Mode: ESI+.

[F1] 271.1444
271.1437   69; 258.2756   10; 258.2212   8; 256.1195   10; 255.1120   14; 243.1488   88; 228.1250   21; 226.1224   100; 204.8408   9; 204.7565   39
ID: Ion formula C16H19N2O2+; adduct and structure open. A better scan would help confirm this. Confidence 0.97. Observed at 486 s.
Assigned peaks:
271.1437 C16H19N2O2+ precursor
255.1120 C15H15N2O2+ loss of CH4
243.1488 C15H19N2O+ loss of CO
226.1224 C15H16NO+ loss of CH3NO

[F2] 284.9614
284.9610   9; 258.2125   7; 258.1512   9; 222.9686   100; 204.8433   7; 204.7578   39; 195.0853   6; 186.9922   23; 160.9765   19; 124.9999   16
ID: [M+H]+ of C6H12Cl3O4P, probably Tris(2-chloroethyl) phosphate, O=P(OCCCl)(OCCCl)OCCCl. Likely class: Organic phosphoric acids and derivatives. A better scan would help confirm this. Confidence 0.89. Observed at 505 s.
Ranked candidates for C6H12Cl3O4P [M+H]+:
Tris(2-chloroethyl) phosphate, O=P(OCCCl)(OCCCl)OCCCl: 0.89
none of these: 0.11

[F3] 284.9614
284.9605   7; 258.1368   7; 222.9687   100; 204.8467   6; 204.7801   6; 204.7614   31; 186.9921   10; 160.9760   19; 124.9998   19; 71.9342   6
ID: [M+H]+ of C6H12Cl3O4P, probably Tris(2-chloroethyl) phosphate, O=P(OCCCl)(OCCCl)OCCCl. A better scan would help confirm this. Confidence 0.87. Observed at 562 s.
Ranked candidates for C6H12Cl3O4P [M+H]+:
Tris(2-chloroethyl) phosphate, O=P(OCCCl)(OCCCl)OCCCl: 0.87
none of these: 0.13

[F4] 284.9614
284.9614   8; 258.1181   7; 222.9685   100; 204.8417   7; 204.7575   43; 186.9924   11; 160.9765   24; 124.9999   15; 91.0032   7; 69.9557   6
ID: [M+H]+ of C6H12Cl3O4P, probably Tris(2-chloroethyl) phosphate, O=P(OCCCl)(OCCCl)OCCCl. Likely class: Organic phosphoric acids and derivatives. A better scan would help confirm this. Confidence 0.85. Observed at 609 s.
Ranked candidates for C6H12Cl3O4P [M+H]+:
Tris(2-chloroethyl) phosphate, O=P(OCCCl)(OCCCl)OCCCl: 0.85
none of these: 0.15

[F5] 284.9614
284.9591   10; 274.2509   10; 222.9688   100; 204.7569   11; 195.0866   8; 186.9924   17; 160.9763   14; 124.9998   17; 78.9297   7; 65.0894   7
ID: [M+H]+ of C6H12Cl3O4P, probably Tris(2-chloroethyl) phosphate, O=P(OCCCl)(OCCCl)OCCCl. Likely class: Organic phosphoric acids and derivatives. A better scan would help confirm this. Confidence 0.89. Observed at 684 s.
Ranked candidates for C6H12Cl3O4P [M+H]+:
Tris(2-chloroethyl) phosphate, O=P(OCCCl)(OCCCl)OCCCl: 0.89
none of these: 0.11

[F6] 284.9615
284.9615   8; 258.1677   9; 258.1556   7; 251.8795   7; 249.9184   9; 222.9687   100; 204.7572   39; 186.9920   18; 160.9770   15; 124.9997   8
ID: [M+H]+ of C6H12Cl3O4P, probably Tris(2-chloroethyl) phosphate, O=P(OCCCl)(OCCCl)OCCCl. A better scan would help confirm this. Confidence 0.89. Observed at 706 s.
Ranked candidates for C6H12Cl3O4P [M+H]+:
Tris(2-chloroethyl) phosphate, O=P(OCCCl)(OCCCl)OCCCl: 0.89
none of these: 0.11

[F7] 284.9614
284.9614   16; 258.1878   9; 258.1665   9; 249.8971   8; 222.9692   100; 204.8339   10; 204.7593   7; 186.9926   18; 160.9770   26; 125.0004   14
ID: Ion formula C6H13Cl3O4P+; adduct and structure open. A better scan would help confirm this. Observed at 745 s.

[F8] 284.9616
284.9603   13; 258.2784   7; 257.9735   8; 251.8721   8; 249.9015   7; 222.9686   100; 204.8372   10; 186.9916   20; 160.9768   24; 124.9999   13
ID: [M+H]+ of C6H12Cl3O4P, probably Tris(2-chloroethyl) phosphate, O=P(OCCCl)(OCCCl)OCCCl. A better scan would help confirm this. Confidence 0.84. Observed at 798 s.
Ranked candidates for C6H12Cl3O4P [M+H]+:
Tris(2-chloroethyl) phosphate, O=P(OCCCl)(OCCCl)OCCCl: 0.84
none of these: 0.16

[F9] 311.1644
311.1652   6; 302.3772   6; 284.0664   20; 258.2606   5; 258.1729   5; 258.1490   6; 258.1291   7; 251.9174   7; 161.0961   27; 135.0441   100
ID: Tentatively Avobenzone, COc1ccc(C(=O)CC(=O)c2ccc(C(C)(C)C)cc2)cc1 or a related isomer (C20H22O3, [M+H]+). Likely class: Linear 1,3-diarylpropanoids. A better scan would help confirm this. Confidence 0.60. Observed at 848 s.
Assigned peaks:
311.1652 C20H23O3+ precursor
161.0961 C11H13O+
135.0441 C8H7O2+
Ranked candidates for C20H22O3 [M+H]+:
Avobenzone, COc1ccc(C(=O)CC(=O)c2ccc(C(C)(C)C)cc2)cc1: 0.39
none of these: 0.61

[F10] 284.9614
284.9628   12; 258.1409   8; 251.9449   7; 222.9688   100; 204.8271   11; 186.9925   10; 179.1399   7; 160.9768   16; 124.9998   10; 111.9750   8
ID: [M+H]+ of C6H12Cl3O4P, probably Tris(2-chloroethyl) phosphate, O=P(OCCCl)(OCCCl)OCCCl. Likely class: Organic phosphoric acids and derivatives. A better scan would help confirm this. Confidence 0.85. Observed at 890 s.
Ranked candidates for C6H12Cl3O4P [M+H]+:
Tris(2-chloroethyl) phosphate, O=P(OCCCl)(OCCCl)OCCCl: 0.85
none of these: 0.15

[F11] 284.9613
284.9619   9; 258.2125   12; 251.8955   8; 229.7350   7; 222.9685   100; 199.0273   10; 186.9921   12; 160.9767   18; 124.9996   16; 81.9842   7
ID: [M+H]+ of C6H12Cl3O4P, probably Tris(2-chloroethyl) phosphate, O=P(OCCCl)(OCCCl)OCCCl. A better scan would help confirm this. Confidence 0.84. Observed at 929 s.
Ranked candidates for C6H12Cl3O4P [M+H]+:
Tris(2-chloroethyl) phosphate, O=P(OCCCl)(OCCCl)OCCCl: 0.84
none of these: 0.16

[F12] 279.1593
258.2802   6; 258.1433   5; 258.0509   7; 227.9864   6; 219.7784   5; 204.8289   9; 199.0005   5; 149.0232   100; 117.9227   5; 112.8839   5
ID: Ion C16H23O4+, likely [M+H]+ of C16H22O4; structure open. Likely class: Benzene and substituted derivatives. Confidence 0.84. Observed at 954 s.
Assigned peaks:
149.0232 C8H5O3+
Ranked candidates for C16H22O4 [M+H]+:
Octyl hydrogen phthalate, CCCCCCCCOC(=O)c1ccccc1C(=O)O: 0.04
Diisobutyl phthalate, CC(C)COC(=O)c1ccccc1C(=O)OCC(C)C: 0.04
Dibutyl phthalate, CCCCOC(=O)c1ccccc1C(=O)OCCCC: 0.03
none of these: 0.89

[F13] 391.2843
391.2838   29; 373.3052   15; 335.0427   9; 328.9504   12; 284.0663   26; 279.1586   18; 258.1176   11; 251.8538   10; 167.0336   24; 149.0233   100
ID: Ion C24H39O4+, likely [M+H]+ of C24H38O4; structure open. Confidence 0.87. Observed at 961 s.
Assigned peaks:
391.2838 C24H39O4+ precursor
279.1586 C16H23O4+
167.0336 C8H7O4+
149.0233 C8H5O3+

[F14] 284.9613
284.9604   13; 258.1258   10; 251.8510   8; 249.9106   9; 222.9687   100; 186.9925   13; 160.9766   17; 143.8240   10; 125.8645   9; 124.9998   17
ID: [M+H]+ of C6H12Cl3O4P, probably Tris(2-chloroethyl) phosphate, O=P(OCCCl)(OCCCl)OCCCl. A better scan would help confirm this. Confidence 0.85. Observed at 1024 s.
Ranked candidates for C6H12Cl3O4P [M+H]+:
Tris(2-chloroethyl) phosphate, O=P(OCCCl)(OCCCl)OCCCl: 0.85
none of these: 0.15

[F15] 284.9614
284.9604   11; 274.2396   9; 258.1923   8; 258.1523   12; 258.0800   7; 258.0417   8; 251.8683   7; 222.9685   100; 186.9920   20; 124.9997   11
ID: [M+H]+ of C6H12Cl3O4P, probably Tris(2-chloroethyl) phosphate, O=P(OCCCl)(OCCCl)OCCCl. Confidence 0.71. Observed at 1126 s.
Ranked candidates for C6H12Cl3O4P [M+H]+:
Tris(2-chloroethyl) phosphate, O=P(OCCCl)(OCCCl)OCCCl: 0.71
tris(1-chloroethyl) phosphate, CC(Cl)OP(=O)(OC(C)Cl)OC(C)Cl: 0.03
none of these: 0.26

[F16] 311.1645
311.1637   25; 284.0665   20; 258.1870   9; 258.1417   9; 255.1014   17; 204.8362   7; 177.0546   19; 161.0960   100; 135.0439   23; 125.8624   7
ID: Tentatively Avobenzone, COc1ccc(C(=O)CC(=O)c2ccc(C(C)(C)C)cc2)cc1 (C20H22O3, [M+H]+). Likely class: Linear 1,3-diarylpropanoids. Confidence 0.58. Observed at 1324 s.
Assigned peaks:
311.1637 C20H23O3+ precursor
255.1014 C16H15O3+ loss of C4H8
177.0546 C10H9O3+
161.0960 C11H13O+
135.0439 C8H7O2+
Ranked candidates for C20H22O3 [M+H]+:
Avobenzone, COc1ccc(C(=O)CC(=O)c2ccc(C(C)(C)C)cc2)cc1: 0.58
COc1ccc(C(O)=CC(=O)c2ccc(C(C)(C)C)cc2)cc1: 0.03
none of these: 0.39

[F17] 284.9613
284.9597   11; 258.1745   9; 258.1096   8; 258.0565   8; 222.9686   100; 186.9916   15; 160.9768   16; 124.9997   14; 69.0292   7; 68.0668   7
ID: Tentatively Tris(2-chloroethyl) phosphate, O=P(OCCCl)(OCCCl)OCCCl (C6H12Cl3O4P, [M+H]+). A better scan would help confirm this. Confidence 0.54. Observed at 1353 s.
Ranked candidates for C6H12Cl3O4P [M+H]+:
Tris(2-chloroethyl) phosphate, O=P(OCCCl)(OCCCl)OCCCl: 0.54
none of these: 0.46

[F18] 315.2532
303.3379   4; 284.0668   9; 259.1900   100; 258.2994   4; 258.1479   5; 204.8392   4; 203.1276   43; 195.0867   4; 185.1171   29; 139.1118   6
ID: Tentatively Dibutyl sebacate, CCCCOC(=O)CCCCCCCCC(=O)OCCCC (C18H34O4, [M+H]+). Likely class: Fatty Acyls. A better scan would help confirm this. Confidence 0.57. Observed at 1412 s.
Assigned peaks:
259.1900 C14H27O4+ loss of C4H8
203.1276 C10H19O4+
185.1171 C10H17O3+
139.1118 C9H15O+
Ranked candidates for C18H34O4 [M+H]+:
Dibutyl sebacate, CCCCOC(=O)CCCCCCCCC(=O)OCCCC: 0.57
10-octoxy-10-oxodecanoic acid, CCCCCCCCOC(=O)CCCCCCCCC(=O)O: 0.04
none of these: 0.39

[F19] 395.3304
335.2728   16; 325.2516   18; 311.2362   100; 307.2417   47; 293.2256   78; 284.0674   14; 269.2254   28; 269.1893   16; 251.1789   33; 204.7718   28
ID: Ranked ion formulas (unconfirmed): C28H43O+ (68% of fragment height). Assuming C28H43O+: fragment formulas: 335.2728 C25H35+, 325.2516 C23H33O+, 311.2362 C22H31O+, 307.2417 C23H31+, 293.2256 C22H29+, 269.2254 C20H29+, 269.1893 C19H25O+, 251.1789 C19H23+. Observed at 1790 s.

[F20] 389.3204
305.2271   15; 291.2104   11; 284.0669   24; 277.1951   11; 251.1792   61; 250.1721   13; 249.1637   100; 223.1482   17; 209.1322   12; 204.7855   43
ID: Tentative composition C29H41+. Confidence 0.69. Observed at 1843 s.
Assigned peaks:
305.2271 C23H29+ loss of C6H12
291.2104 C22H27+ loss of C7H14
277.1951 C21H25+
251.1792 C19H23+
250.1721 C19H22+•
249.1637 C19H21+
223.1482 C17H19+
209.1322 C16H17+

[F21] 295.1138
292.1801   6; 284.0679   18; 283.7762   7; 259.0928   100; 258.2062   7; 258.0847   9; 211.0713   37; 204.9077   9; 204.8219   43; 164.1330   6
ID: Tentative composition C10H19N2O8+. A better scan would help confirm this. Confidence 0.70. Observed at 2257 s.
Assigned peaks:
259.0928 C10H15N2O6+ loss of 2 H2O
211.0713 C9H11N2O4+ loss of CH8O4

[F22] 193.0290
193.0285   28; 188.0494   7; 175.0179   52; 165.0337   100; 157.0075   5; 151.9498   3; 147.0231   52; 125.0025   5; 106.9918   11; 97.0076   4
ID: Losses from the precursor: H2O to 175.0179, CO to 165.0337, CH2O2 to 147.0231. Observed at 2282 s.

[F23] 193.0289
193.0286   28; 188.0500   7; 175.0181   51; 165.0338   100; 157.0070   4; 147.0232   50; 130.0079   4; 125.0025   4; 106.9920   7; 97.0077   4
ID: Losses from the precursor: H2O to 175.0181, CO to 165.0338, CH2O2 to 147.0232. Observed at 2335 s.

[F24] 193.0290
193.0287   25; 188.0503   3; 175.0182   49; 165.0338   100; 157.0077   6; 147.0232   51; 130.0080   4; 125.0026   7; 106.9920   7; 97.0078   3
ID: Losses from the precursor: H2O to 175.0182, CO to 165.0338, CH2O2 to 147.0232. Observed at 2359 s.

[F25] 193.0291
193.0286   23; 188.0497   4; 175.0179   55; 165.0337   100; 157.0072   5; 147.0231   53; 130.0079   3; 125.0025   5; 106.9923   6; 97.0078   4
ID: Losses from the precursor: H2O to 175.0179, CO to 165.0337, CH2O2 to 147.0231. Observed at 2401 s.

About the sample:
Organism or sample type: Dunaliella tertiolecta
Mass spectrometer: LTQ Orbitrap
Sample metadata: strain: CCAP 19-23; material: microalgal culture extract; extract: ethyl acetate
Project: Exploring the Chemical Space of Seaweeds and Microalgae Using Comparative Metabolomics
